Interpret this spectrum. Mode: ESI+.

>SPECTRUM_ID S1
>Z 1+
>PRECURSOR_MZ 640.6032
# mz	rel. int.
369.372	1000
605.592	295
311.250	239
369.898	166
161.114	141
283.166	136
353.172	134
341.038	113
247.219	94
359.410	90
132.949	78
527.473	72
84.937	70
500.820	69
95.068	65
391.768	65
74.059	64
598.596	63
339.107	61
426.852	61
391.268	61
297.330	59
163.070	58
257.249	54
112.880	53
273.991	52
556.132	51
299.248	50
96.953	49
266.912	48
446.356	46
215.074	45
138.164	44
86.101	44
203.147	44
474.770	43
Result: Ion formula probably C43H78NO2+. Retention time: 2739 s.

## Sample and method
Organism: Homo sapiens
Acquired on: Orbitrap Eclipse
Material: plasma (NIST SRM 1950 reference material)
Method: MS/MS in quadrupole linear ion trap
Title: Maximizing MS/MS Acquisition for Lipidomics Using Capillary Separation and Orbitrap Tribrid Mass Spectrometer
